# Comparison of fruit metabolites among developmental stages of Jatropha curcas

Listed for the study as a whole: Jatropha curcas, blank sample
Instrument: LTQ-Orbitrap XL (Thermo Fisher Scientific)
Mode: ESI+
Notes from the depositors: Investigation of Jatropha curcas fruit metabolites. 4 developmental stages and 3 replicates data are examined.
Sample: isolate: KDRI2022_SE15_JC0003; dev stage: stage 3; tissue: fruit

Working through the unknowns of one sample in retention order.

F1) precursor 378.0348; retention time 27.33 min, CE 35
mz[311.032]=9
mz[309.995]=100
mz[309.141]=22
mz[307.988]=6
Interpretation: Reads as inorganic or metal-containing ion. A better scan would help confirm this. (p = 0.78)

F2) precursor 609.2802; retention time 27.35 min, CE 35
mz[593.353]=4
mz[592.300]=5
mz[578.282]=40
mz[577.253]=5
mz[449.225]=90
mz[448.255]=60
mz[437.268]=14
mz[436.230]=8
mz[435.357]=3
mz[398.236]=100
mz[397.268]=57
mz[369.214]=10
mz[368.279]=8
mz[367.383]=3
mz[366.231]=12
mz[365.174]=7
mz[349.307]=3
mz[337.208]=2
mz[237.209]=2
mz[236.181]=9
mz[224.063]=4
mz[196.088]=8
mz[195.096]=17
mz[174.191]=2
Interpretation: Tentative composition C33H41N2O9+. A better scan would help confirm this.

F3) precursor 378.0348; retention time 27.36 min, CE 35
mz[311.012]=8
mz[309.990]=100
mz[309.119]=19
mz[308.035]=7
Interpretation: Reads as inorganic or metal-containing ion. A better scan would help confirm this. (p = 0.78)

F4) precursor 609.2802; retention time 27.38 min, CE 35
mz[593.331]=3
mz[592.322]=4
mz[578.337]=34
mz[577.387]=10
mz[449.201]=100
mz[448.231]=70
mz[437.297]=11
mz[436.362]=11
mz[434.211]=2
mz[398.257]=99
mz[397.214]=68
mz[381.337]=2
mz[369.296]=10
mz[368.251]=8
mz[366.270]=11
mz[365.283]=10
mz[349.257]=2
mz[337.259]=3
mz[237.237]=3
mz[236.145]=9 [C17H18N+]
mz[224.282]=3
mz[196.075]=5 [C13H10NO+]
mz[195.080]=19 [C14H11O+]
mz[192.126]=3
mz[174.114]=3
Interpretation: [M+H]+ of C33H40N2O9; best candidate, uncertain: Reserpine, COC(=O)C1C2CC3c4[nH]c5cc(OC)ccc5c4CCN3CC2CC(OC(=O)c2cc(OC)c(OC)c(OC)c2)C1OC. A better scan would help confirm this. (p = 0.52).
Possible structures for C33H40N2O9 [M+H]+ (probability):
- Reserpine, COC(=O)C1C2CC3c4[nH]c5cc(OC)ccc5c4CCN3CC2CC(OC(=O)c2cc(OC)c(OC)c(OC)c2)C1OC (0.52)
- Methoserpidine, COC(=O)C1C2CC3c4[nH]c5ccc(OC)cc5c4CCN3CC2CC(OC(=O)c2cc(OC)c(OC)c(OC)c2)C1OC (0.04)
- something else (0.44)

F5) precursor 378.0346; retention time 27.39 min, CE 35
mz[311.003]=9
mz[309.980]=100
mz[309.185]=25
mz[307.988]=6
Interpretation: Reads as inorganic or metal-containing ion. A better scan would help confirm this. (p = 0.78)

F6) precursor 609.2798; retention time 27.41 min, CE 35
mz[593.236]=3
mz[592.278]=5
mz[578.246]=34
mz[577.253]=6 [C32H37N2O8+ loss of CH4O]
mz[449.196]=100
mz[448.251]=60
mz[437.285]=12 [C32H37O+]
mz[436.285]=11 [C28H38NO3+]
mz[435.440]=3
mz[434.246]=2
mz[398.240]=94
mz[397.250]=55
mz[381.277]=3
mz[369.284]=9
mz[368.295]=7
mz[366.212]=13 [C16H32NO8+]
mz[365.148]=8 [C21H21N2O4+]
mz[349.195]=2
mz[337.282]=2
mz[237.220]=3
mz[236.212]=8
mz[196.124]=5
mz[195.060]=15 [C5H11N2O6+]
mz[174.184]=3
Interpretation: [M+H]+ of C33H40N2O9; best candidate, uncertain: Reserpine, COC(=O)C1C2CC3c4[nH]c5cc(OC)ccc5c4CCN3CC2CC(OC(=O)c2cc(OC)c(OC)c(OC)c2)C1OC. A better scan would help confirm this. (p = 0.58).
Possible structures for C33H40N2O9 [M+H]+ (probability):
- Reserpine, COC(=O)C1C2CC3c4[nH]c5cc(OC)ccc5c4CCN3CC2CC(OC(=O)c2cc(OC)c(OC)c(OC)c2)C1OC (0.58)
- Methoserpidine, COC(=O)C1C2CC3c4[nH]c5ccc(OC)cc5c4CCN3CC2CC(OC(=O)c2cc(OC)c(OC)c(OC)c2)C1OC (0.04)
- something else (0.38)

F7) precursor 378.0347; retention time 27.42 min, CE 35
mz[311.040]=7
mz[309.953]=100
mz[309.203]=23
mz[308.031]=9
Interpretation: Reads as inorganic or metal-containing ion. A better scan would help confirm this. (p = 0.78)

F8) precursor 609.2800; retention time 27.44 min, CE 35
mz[593.357]=3
mz[592.297]=4
mz[578.301]=35
mz[577.234]=9
mz[449.261]=93
mz[448.224]=83
mz[437.225]=14 [C22H33N2O7+]
mz[436.297]=12
mz[435.445]=3
mz[434.323]=2
mz[414.349]=3
mz[398.263]=100
mz[397.234]=77
mz[381.273]=2
mz[369.162]=10
mz[368.153]=7
mz[366.240]=12
mz[365.185]=10 [C22H25N2O3+]
mz[348.272]=3
mz[337.307]=2
mz[336.363]=2
mz[237.206]=3
mz[236.143]=9 [C17H18N+]
mz[224.122]=3
mz[196.167]=7
mz[195.055]=22 [C12H7N2O+]
mz[174.188]=2
Interpretation: Tentative composition C33H41N2O9+. A better scan would help confirm this. (p = 0.78)

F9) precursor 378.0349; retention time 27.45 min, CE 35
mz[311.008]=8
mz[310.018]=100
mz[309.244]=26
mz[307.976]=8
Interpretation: Reads as inorganic or metal-containing ion. A better scan would help confirm this. (p = 0.78)

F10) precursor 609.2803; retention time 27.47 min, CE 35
mz[593.336]=3
mz[592.312]=5
mz[578.270]=37
mz[577.255]=7 [C32H37N2O8+ loss of CH4O]
mz[449.268]=99
mz[448.226]=61 [C31H30NO2+]
mz[437.200]=10 [C26H29O6+]
mz[436.225]=9 [C30H30NO2+]
mz[435.383]=5
mz[434.220]=3
mz[398.284]=100 [C29H36N+]
mz[397.217]=55
mz[369.281]=9 [C25H37O2+]
mz[368.200]=7 [C26H26NO+]
mz[366.292]=13
mz[365.238]=6
mz[337.156]=2
mz[237.208]=4
mz[236.115]=8
mz[224.113]=3
mz[196.047]=6
mz[195.095]=17
mz[174.099]=3
Interpretation: [M+H]+ of C33H40N2O9; best candidate, uncertain: Reserpine, COC(=O)C1C2CC3c4[nH]c5cc(OC)ccc5c4CCN3CC2CC(OC(=O)c2cc(OC)c(OC)c(OC)c2)C1OC. A better scan would help confirm this. (p = 0.58).
Possible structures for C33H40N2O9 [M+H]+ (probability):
- Reserpine, COC(=O)C1C2CC3c4[nH]c5cc(OC)ccc5c4CCN3CC2CC(OC(=O)c2cc(OC)c(OC)c(OC)c2)C1OC (0.58)
- Methoserpidine, COC(=O)C1C2CC3c4[nH]c5ccc(OC)cc5c4CCN3CC2CC(OC(=O)c2cc(OC)c(OC)c(OC)c2)C1OC (0.04)
- something else (0.38)

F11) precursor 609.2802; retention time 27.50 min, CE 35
mz[593.304]=3
mz[592.334]=3
mz[578.304]=33
mz[577.253]=8 [C32H37N2O8+ loss of CH4O]
mz[561.092]=2
mz[449.266]=94
mz[448.211]=67 [C27H30NO5+]
mz[437.147]=14
mz[436.201]=9
mz[435.348]=5
mz[413.334]=2
mz[398.283]=100 [C29H36N+]
mz[397.188]=63
mz[369.194]=9
mz[368.194]=7
mz[366.233]=14
mz[365.259]=7 [C24H33N2O+]
mz[348.214]=2
mz[337.336]=2
mz[237.207]=4
mz[236.138]=7
mz[196.155]=7
mz[195.064]=16 [C10H11O4+]
mz[174.119]=4
Interpretation: [M+H]+ of C33H40N2O9; best candidate, uncertain: Reserpine, COC(=O)C1C2CC3c4[nH]c5cc(OC)ccc5c4CCN3CC2CC(OC(=O)c2cc(OC)c(OC)c(OC)c2)C1OC. A better scan would help confirm this. (p = 0.58).
Possible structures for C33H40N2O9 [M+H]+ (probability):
- Reserpine, COC(=O)C1C2CC3c4[nH]c5cc(OC)ccc5c4CCN3CC2CC(OC(=O)c2cc(OC)c(OC)c(OC)c2)C1OC (0.58)
- Methoserpidine, COC(=O)C1C2CC3c4[nH]c5ccc(OC)cc5c4CCN3CC2CC(OC(=O)c2cc(OC)c(OC)c(OC)c2)C1OC (0.04)
- something else (0.38)

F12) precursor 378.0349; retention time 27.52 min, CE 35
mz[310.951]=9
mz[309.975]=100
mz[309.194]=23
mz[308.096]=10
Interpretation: Reads as inorganic or metal-containing ion. A better scan would help confirm this. (p = 0.78)

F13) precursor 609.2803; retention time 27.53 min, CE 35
mz[593.170]=3
mz[592.158]=4
mz[578.299]=32
mz[577.247]=3
mz[449.291]=100
mz[448.219]=60
mz[437.258]=13 [C30H33N2O+]
mz[436.159]=10 [C21H26NO9+]
mz[435.278]=3
mz[434.416]=2
mz[398.232]=97 [C24H32NO4+]
mz[397.261]=59
mz[369.190]=8
mz[368.406]=8
mz[367.659]=3
mz[366.235]=14
mz[365.245]=8
mz[337.215]=3
mz[237.222]=4
mz[236.231]=7
mz[224.140]=4
mz[196.231]=5
mz[195.094]=16
mz[192.080]=2
Interpretation: [M+H]+ of C33H40N2O9; best candidate, uncertain: Reserpine, COC(=O)C1C2CC3c4[nH]c5cc(OC)ccc5c4CCN3CC2CC(OC(=O)c2cc(OC)c(OC)c(OC)c2)C1OC. A better scan would help confirm this. (p = 0.58).
Possible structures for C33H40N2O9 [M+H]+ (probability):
- Reserpine, COC(=O)C1C2CC3c4[nH]c5cc(OC)ccc5c4CCN3CC2CC(OC(=O)c2cc(OC)c(OC)c(OC)c2)C1OC (0.58)
- Methoserpidine, COC(=O)C1C2CC3c4[nH]c5ccc(OC)cc5c4CCN3CC2CC(OC(=O)c2cc(OC)c(OC)c(OC)c2)C1OC (0.04)
- something else (0.38)

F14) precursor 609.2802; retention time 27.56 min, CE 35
mz[593.279]=4
mz[592.253]=6 [C33H38NO9+ loss of NH3]
mz[578.289]=40
mz[577.322]=6
mz[561.326]=3
mz[449.240]=93
mz[448.367]=80
mz[437.166]=13
mz[436.164]=7
mz[435.137]=3
mz[398.270]=100 [C25H36NO3+]
mz[397.273]=60
mz[369.250]=11
mz[368.253]=6
mz[366.312]=15
mz[365.196]=10 [C20H29O6+]
mz[337.292]=2
mz[236.160]=8
mz[224.071]=3
mz[196.119]=7 [C7H18NO5+]
mz[195.050]=17 [C6H11O7+]
mz[192.174]=2
mz[174.115]=3
Interpretation: [M+H]+ of C33H40N2O9; best candidate, uncertain: Reserpine, COC(=O)C1C2CC3c4[nH]c5cc(OC)ccc5c4CCN3CC2CC(OC(=O)c2cc(OC)c(OC)c(OC)c2)C1OC. A better scan would help confirm this. (p = 0.58).
Possible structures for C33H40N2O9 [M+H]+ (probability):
- Reserpine, COC(=O)C1C2CC3c4[nH]c5cc(OC)ccc5c4CCN3CC2CC(OC(=O)c2cc(OC)c(OC)c(OC)c2)C1OC (0.58)
- Methoserpidine, COC(=O)C1C2CC3c4[nH]c5ccc(OC)cc5c4CCN3CC2CC(OC(=O)c2cc(OC)c(OC)c(OC)c2)C1OC (0.04)
- something else (0.38)

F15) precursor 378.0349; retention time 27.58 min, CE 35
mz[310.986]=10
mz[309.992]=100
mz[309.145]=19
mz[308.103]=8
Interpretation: Reads as inorganic or metal-containing ion. A better scan would help confirm this. (p = 0.78)
